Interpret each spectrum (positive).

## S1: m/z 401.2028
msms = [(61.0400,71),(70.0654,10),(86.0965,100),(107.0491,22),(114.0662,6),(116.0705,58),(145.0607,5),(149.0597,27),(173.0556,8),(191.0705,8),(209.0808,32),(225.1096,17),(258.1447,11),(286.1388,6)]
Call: C17H29N4O7+; most likely C17H28N4O7 as [M+H]+. No structure assigned. Elutes at 2.1 min.
Peak assignments: 70.0654 C4H8N+; 86.0965 C5H12N+; 107.0491 C7H7O+; 114.0662 C4H8N3O+; 116.0705 C5H10NO2+; 145.0607 C5H9N2O3+; 149.0597 C9H9O2+; 173.0556 C6H9N2O4+; 191.0705 C11H11O3+; 209.0808 C11H13O4+; 258.1447 C11H20N3O4+; 286.1388 C12H20N3O5+

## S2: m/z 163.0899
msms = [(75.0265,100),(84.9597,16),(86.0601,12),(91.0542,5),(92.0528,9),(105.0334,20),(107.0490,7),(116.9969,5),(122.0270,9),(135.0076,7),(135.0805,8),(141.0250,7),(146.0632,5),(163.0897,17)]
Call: Small ions: 86.0601 C4H8NO+. Ranked ion formulas (unconfirmed): C6H15N2OS+, score 0.41. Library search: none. Elutes at 2.0 min.

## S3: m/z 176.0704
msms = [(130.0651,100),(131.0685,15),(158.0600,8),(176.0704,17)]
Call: [M+H]+ of C10H9NO2, probably Indole-3-acetic acid, O=C(O)Cc1c[nH]c2ccccc12. Likely class: Indoles and derivatives. Elutes at 2.2 min.
Peak assignments: 130.0651 C9H8N+ indolylmethyl (quinolinium); 158.0600 C10H8NO+ (H2O lost); 176.0704 C10H10NO2+ precursor
Possible structures for C10H9NO2 [M+H]+ (probability): Indole-3-acetic acid, O=C(O)Cc1c[nH]c2ccccc12, p=75%; none of these, p=25%

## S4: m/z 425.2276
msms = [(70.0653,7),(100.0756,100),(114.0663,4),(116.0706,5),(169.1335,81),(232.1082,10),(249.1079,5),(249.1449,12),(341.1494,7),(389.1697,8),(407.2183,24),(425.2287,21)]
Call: Losses from the precursor: H2O to 407.2183. Ranked ion formulas (unconfirmed): C21H33N2O7+, score 0.82. If right, neutral C21H32N2O7, [M+H]+. Under C21H33N2O7+: main product ions: 407.2183 C21H31N2O6+, 341.1494 C19H21N2O4+, 249.1449 C10H21N2O5+, 249.1079 C9H17N2O6+, 169.1335 C9H17N2O+, 116.0706 C5H10NO2+, 100.0756 C5H10NO+, 70.0653 C4H8N+. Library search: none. Elutes at 2.1 min.

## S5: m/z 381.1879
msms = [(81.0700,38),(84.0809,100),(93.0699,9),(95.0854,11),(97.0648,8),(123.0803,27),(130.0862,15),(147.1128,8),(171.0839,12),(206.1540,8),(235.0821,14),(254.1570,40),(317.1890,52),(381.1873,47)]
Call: Small ions: 147.1128 C6H15N2O2+, 130.0862 C6H12NO2+, 123.0803 C8H11O+, 97.0648 C6H9O+, 95.0854 C7H11+, 93.0699 C7H9+, 84.0809 C5H10N+, 81.0700 C6H9+. Ranked ion formulas (unconfirmed): C16H33N2O4S2+, score 0.17. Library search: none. Elutes at 2.0 min.

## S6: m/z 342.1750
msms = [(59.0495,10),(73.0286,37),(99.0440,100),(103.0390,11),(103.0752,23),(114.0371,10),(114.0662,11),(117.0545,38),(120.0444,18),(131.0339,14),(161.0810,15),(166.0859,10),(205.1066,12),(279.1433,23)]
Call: C13H28NO9+; most likely C13H24O9 as [M+NH4]+. No structure assigned. Elutes at 2.0 min.
Peak assignments: 59.0495 C3H7O+; 73.0286 C3H5O2+; 99.0440 C5H7O2+; 103.0390 C4H7O3+; 103.0752 C5H11O2+; 117.0545 C5H9O3+; 131.0339 C5H7O4+; 161.0810 C7H13O4+; 166.0859 C9H12NO2+; 205.1066 C9H17O5+; 279.1433 C12H23O7+ (CH5NO2 lost)

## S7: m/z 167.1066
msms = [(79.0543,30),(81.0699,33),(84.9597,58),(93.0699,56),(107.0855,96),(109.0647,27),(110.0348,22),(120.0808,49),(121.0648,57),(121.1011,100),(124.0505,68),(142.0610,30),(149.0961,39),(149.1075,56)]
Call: Losses from the precursor: H2O to 149.0961, CH2O2 to 121.1011, C2H6O to 121.0648, C2H4O2 to 107.0855. Small ions: 149.0961 C10H13O+, 124.0505 C5H6N3O+, 121.1011 C9H13+, 121.0648 C8H9O+, 120.0808 C8H10N+, 110.0348 C4H4N3O+, 109.0647 C7H9O+, 107.0855 C8H11+, 93.0699 C7H9+, 81.0699 C6H9+, 79.0543 C6H7+. No confident formula. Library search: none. Elutes at 2.0 min.

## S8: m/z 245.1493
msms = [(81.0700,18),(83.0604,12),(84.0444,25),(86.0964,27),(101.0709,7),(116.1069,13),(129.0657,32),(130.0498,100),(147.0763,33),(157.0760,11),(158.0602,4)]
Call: [M+H]+ of C11H20N2O4; best candidate, uncertain: isocaproylglutamine, CC(C)CCC(=O)NC(CCC(N)=O)C(=O)O. Likely class: Carboxylic acids and derivatives. Elutes at 2.1 min.
Peak assignments: 81.0700 C6H9+; 83.0604 C4H7N2+; 84.0444 C4H6NO+; 86.0964 C5H12N+; 101.0709 C4H9N2O+; 116.1069 C6H14NO+; 129.0657 C5H9N2O2+; 130.0498 C5H8NO3+; 147.0763 C5H11N2O3+ (C6H10O lost); 157.0760 C10H9N2+ (CH12O4 lost)
Possible structures for C11H20N2O4 [M+H]+ (probability): isocaproylglutamine, CC(C)CCC(=O)NC(CCC(N)=O)C(=O)O, p=62%; hexanoylglutamine, CCCCCC(=O)NC(CCC(N)=O)C(=O)O, p=17%; none of these, p=21%

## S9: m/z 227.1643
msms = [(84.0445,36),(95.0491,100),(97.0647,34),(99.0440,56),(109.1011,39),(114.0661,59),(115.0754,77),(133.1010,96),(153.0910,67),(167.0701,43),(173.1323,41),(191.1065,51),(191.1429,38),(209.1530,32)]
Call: Losses from the precursor: H2O to 209.1530, 2 H2O to 191.1429, 3 H2O to 173.1323. Small ions: 115.0754 C6H11O2+, 109.1011 C8H13+, 99.0440 C5H7O2+, 97.0647 C6H9O+, 95.0491 C6H7O+. No confident formula. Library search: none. Elutes at 2.2 min.

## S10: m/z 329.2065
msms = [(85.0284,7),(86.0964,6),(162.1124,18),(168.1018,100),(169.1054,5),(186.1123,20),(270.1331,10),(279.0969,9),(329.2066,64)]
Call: C16H29N2O5+; most likely C16H28N2O5 as [M+H]+. No structure assigned. Elutes at 2.0 min.
Peak assignments: 85.0284 C4H5O2+; 86.0964 C5H12N+; 162.1124 C7H16NO3+; 168.1018 C9H14NO2+; 186.1123 C9H16NO3+; 270.1331 C13H20NO5+ (C3H9N lost); 329.2066 C16H29N2O5+ precursor
Possible structures for C16H28N2O5 [M+H]+ (probability): C[N+](C)(C)CC(CC(=O)[O-])OC(=O)CCC(=O)N1CCCCC1 (in silico), p=18%; none of these, p=82%

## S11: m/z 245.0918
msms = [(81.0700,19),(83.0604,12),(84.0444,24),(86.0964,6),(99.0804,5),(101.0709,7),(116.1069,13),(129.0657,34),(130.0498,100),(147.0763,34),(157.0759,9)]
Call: Ion formula C13H13N2O3+; adduct and structure open. This scan alone may not settle the call. Elutes at 2.1 min.
Peak assignments: 81.0700 C6H9+; 83.0604 C4H7N2+; 84.0444 C4H6NO+; 129.0657 C5H9N2O2+; 130.0498 C5H8NO3+; 157.0759 C10H9N2+ (C3H4O3 lost)

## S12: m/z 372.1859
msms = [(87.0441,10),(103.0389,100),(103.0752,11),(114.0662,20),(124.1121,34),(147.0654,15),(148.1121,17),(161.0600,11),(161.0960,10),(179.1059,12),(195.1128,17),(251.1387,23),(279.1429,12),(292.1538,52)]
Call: Reads as magnesium adduct ion (MgC16H30NO7+). Elutes at 2.0 min.

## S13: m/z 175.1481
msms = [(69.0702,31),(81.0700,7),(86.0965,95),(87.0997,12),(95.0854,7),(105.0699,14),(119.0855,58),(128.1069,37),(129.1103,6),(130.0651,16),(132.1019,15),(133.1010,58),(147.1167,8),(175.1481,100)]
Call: Losses from the precursor: C3H6 to 133.1010, C4H8 to 119.0855. Small ions: 147.1167 C11H15+, 133.1010 C10H13+, 119.0855 C9H11+, 105.0699 C8H9+, 95.0854 C7H11+, 81.0700 C6H9+, 69.0702 C5H9+. No confident formula. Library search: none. Elutes at 2.1 min.

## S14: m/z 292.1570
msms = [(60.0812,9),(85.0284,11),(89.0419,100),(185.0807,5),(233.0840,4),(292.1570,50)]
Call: Best ion formula, uncertain: C13H26NO4S+. This scan alone may not settle the call. Elutes at 2.2 min.
Peak assignments: 60.0812 C3H10N+; 85.0284 C4H5O2+; 89.0419 C4H9S+; 185.0807 C9H13O4+; 233.0840 C10H17O4S+ (C3H9N lost); 292.1570 C13H26NO4S+ precursor

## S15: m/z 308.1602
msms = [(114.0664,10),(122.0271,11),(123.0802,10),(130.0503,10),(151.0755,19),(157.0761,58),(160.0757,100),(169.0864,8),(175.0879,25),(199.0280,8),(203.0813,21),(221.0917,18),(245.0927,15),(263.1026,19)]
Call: Losses from the precursor: C2H7N to 263.1026. Ranked ion formulas (unconfirmed): C15H22N3O4+, score 0.87. If right, neutral C15H21N3O4, [M+H]+. Under C15H22N3O4+: main product ions: 263.1026 C13H15N2O4+, 245.0927 C13H13N2O3+, 221.0917 C11H13N2O3+, 203.0813 C11H11N2O2+, 169.0864 C9H13O3+, 160.0757 C10H10NO+, 157.0761 C10H9N2+, 151.0755 C9H11O2+, 130.0503 C5H8NO3+, 123.0802 C8H11O+, 114.0664 C4H8N3O+. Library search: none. Elutes at 2.0 min.

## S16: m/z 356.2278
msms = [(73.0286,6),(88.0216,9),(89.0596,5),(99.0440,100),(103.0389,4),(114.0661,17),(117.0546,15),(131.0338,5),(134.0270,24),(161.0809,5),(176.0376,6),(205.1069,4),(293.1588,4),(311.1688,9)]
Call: Best ion formula, uncertain: C15H34NO8+. Elutes at 2.1 min.
Peak assignments: 73.0286 C3H5O2+; 89.0596 C4H9O2+; 99.0440 C5H7O2+; 103.0389 C4H7O3+; 117.0546 C5H9O3+; 131.0338 C5H7O4+; 161.0809 C7H13O4+; 293.1588 C13H25O7+ (C2H9NO lost); 311.1688 C13H27O8+ (C2H7N lost)

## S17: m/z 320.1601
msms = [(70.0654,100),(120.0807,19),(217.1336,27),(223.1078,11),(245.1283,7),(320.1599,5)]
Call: [M+H]+ of C16H21N3O4; probably Pro-Phe-Gly, O=C(O)CNC(=O)C(Cc1ccccc1)NC(=O)C1CCCN1 or a near isomer. Likely class: Polypeptides. Elutes at 2.1 min.
Peak assignments: 70.0654 C4H8N+; 120.0807 C8H10N+; 217.1336 C13H17N2O+; 223.1078 C11H15N2O3+ (C5H7NO lost); 245.1283 C14H17N2O2+ (C2H5NO2 lost); 320.1599 C16H22N3O4+ precursor
Possible structures for C16H21N3O4 [M+H]+ (probability): Pro-Phe-Gly, O=C(O)CNC(=O)C(Cc1ccccc1)NC(=O)C1CCCN1, p=78%; none of these, p=22%

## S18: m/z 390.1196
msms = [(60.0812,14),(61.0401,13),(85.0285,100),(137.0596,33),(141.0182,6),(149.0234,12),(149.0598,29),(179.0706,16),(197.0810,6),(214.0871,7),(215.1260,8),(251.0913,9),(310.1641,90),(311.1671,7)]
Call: C16H24NO8S+; most likely C16H23NO8S as [M+H]+. No structure assigned. Elutes at 2.1 min.
Peak assignments: 60.0812 C3H10N+; 85.0285 C4H5O2+; 137.0596 C8H9O2+; 141.0182 C6H5O4+; 149.0234 C8H5O3+; 149.0598 C9H9O2+; 179.0706 C10H11O3+; 197.0810 C10H13O4+; 214.0871 C13H12NO2+; 251.0913 C13H15O5+; 310.1641 C16H24NO5+ (SO3 lost)
Possible structures for C16H23NO8S [M+H]+ (probability): C[N+](C)(C)CC(CC(=O)[O-])OC(=O)CCc1cccc(OS(=O)(=O)O)c1 (in silico), p=16%; none of these, p=84%

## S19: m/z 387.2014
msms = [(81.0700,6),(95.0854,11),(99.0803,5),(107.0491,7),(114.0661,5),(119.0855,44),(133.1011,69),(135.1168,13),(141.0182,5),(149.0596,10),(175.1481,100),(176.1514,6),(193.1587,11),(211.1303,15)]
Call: C19H31O8+; most likely C19H30O8 as [M+H]+. No structure assigned. Elutes at 2.0 min.
Peak assignments: 81.0700 C6H9+; 95.0854 C7H11+; 99.0803 C6H11O+; 107.0491 C7H7O+; 119.0855 C9H11+; 133.1011 C10H13+; 135.1168 C10H15+; 141.0182 C6H5O4+; 149.0596 C9H9O2+; 175.1481 C13H19+; 193.1587 C13H21O+

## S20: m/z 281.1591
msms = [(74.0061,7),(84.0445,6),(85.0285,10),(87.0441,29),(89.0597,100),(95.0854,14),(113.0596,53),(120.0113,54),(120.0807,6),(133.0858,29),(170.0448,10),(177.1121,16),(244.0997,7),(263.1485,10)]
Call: C12H25O7+; most likely C12H24O7 as [M+H]+. No structure assigned. Elutes at 2.2 min.
Peak assignments: 85.0285 C4H5O2+; 87.0441 C4H7O2+; 89.0597 C4H9O2+; 95.0854 C7H11+; 113.0596 C6H9O2+; 133.0858 C6H13O3+; 177.1121 C8H17O4+; 263.1485 C12H23O6+ (H2O lost)
Possible structures for C12H24O7 [M+H]+ (probability): OCCOC=COCCOCCOCCOCCO, p=11%; 1,4,7,10,13,16-hexaoxacyclooctadecan-2-ol, OC1COCCOCCOCCOCCOCCO1, p=5%; none of these, p=84%

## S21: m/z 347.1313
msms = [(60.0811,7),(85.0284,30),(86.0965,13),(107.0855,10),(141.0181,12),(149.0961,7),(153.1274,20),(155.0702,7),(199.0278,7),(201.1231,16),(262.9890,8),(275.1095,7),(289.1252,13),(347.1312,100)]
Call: Small ions: 155.0702 C8H11O3+, 153.1274 C10H17O+, 149.0961 C10H13O+, 107.0855 C8H11+, 86.0965 C5H12N+, 85.0284 C4H5O2+, 60.0811 C3H10N+. No confident formula. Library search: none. Elutes at 2.0 min.

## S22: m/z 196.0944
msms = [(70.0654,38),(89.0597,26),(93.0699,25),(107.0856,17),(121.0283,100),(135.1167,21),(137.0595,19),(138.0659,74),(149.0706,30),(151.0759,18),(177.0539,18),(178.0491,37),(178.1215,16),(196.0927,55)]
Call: Best ion formula, uncertain: C8H15NNaO3+. Another ion of the same compound would help confirm this. Elutes at 2.1 min.

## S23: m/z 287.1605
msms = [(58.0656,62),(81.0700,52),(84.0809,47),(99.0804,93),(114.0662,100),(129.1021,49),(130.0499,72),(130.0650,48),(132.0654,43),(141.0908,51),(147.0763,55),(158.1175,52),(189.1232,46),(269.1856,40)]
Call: C13H23N2O5+; most likely C13H22N2O5 as [M+H]+. No structure assigned. Likely class: Carboxylic acids and derivatives. This scan alone may not settle the call. Elutes at 2.2 min.
Peak assignments: 58.0656 C3H8N+; 81.0700 C6H9+; 84.0809 C5H10N+; 99.0804 C6H11O+; 129.1021 C6H13N2O+; 130.0499 C5H8NO3+; 130.0650 C9H8N+; 132.0654 C5H10NO3+; 141.0908 C8H13O2+; 147.0763 C5H11N2O3+; 158.1175 C8H16NO2+; 189.1232 C8H17N2O3+ (C5H6O2 lost)

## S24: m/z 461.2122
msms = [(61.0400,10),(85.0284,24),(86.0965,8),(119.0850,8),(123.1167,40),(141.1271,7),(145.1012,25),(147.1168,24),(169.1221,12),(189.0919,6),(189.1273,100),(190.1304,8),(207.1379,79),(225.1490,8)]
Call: Ranked ion formulas (unconfirmed): C20H33N2O10+, score 0.67. Under C20H33N2O10+: main product ions: 225.1490 C13H21O3+, 207.1379 C13H19O2+, 189.1273 C13H17O+, 189.0919 C12H13O2+, 169.1221 C10H17O2+, 147.1168 C11H15+, 145.1012 C11H13+, 141.1271 C9H17O+, 123.1167 C9H15+, 119.0850 C9H11+, 86.0965 C5H12N+, 85.0284 C4H5O2+. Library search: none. Elutes at 2.2 min.

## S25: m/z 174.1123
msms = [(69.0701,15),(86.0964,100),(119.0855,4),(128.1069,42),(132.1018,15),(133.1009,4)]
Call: [M+H]+ of C8H15NO3; a weak lead is N-acetyl-l-leucine, CC(=O)NC(CC(C)C)C(=O)O or something close to it. Likely class: Carboxylic acids and derivatives. Elutes at 2.0 min.
Peak assignments: 69.0701 C5H9+; 86.0964 C5H12N+ (C3H4O3 lost); 128.1069 C7H14NO+ (CH2O2 lost); 132.1018 C6H14NO2+ (C2H2O lost)
Possible structures for C8H15NO3 [M+H]+ (probability): N-acetyl-l-leucine, CC(=O)NC(CC(C)C)C(=O)O, p=63%; N-Acetyl-allo-isoleucine, CCC(C)C(NC(C)=O)C(=O)O, p=6%; N-acetyl-d-norleucine, CCCCC(NC(C)=O)C(=O)O, p=6%; none of these, p=25%

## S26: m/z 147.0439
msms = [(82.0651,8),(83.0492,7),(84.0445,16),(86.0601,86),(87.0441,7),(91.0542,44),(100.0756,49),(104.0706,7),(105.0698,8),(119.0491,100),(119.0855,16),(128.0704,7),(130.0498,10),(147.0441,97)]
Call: Ion formula C9H7O2+; adduct and structure open. Elutes at 2.1 min.

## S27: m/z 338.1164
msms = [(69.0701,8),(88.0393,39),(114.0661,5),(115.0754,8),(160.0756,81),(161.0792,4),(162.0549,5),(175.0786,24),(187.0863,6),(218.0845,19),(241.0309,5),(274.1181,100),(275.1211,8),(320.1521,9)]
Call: Best ion formula, uncertain: C15H20N3O4S+. Elutes at 2.1 min.
Peak assignments: 69.0701 C5H9+; 88.0393 C3H6NO2+; 114.0661 C4H8N3O+; 115.0754 C6H11O2+; 160.0756 C10H10NO+; 162.0549 C9H8NO2+; 175.0786 C8H15O2S+; 187.0863 C11H11N2O+; 218.0845 C9H16NO3S+; 241.0309 C14H9O2S+ (CH11N3O2 lost); 274.1181 C14H16N3O3+ (CH4OS lost)

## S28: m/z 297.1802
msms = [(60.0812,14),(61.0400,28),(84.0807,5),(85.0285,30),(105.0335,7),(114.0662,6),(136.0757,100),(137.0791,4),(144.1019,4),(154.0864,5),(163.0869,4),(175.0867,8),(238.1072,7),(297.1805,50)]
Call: Ranked ion formulas (unconfirmed): C15H25N2O4+, score 0.50. If right, neutral C15H24N2O4, [M+H]+. Under C15H25N2O4+: peaks explained: 238.1072 C12H16NO4+, 163.0869 C9H11N2O+, 154.0864 C8H12NO2+, 144.1019 C7H14NO2+, 136.0757 C8H10NO+, 105.0335 C7H5O+, 85.0285 C4H5O2+, 84.0807 C5H10N+, 60.0812 C3H10N+. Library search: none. Elutes at 2.1 min.

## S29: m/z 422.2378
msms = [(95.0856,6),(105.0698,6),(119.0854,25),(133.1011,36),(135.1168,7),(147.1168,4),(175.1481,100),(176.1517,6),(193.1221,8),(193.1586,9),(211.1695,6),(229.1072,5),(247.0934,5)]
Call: C19H36NO9+; most likely C19H32O9 as [M+NH4]+. No structure assigned. Elutes at 2.0 min.
Peak assignments: 95.0856 C7H11+; 105.0698 C8H9+; 119.0854 C9H11+; 133.1011 C10H13+; 135.1168 C10H15+; 147.1168 C11H15+; 175.1481 C13H19+; 193.1221 C12H17O2+; 193.1586 C13H21O+; 211.1695 C13H23O2+; 229.1072 C11H17O5+

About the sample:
Source: Homo sapiens
Mass spectrometer: Q Exactive
This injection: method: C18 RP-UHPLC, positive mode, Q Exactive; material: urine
Dataset: IIN - Seed Urine Data
Repository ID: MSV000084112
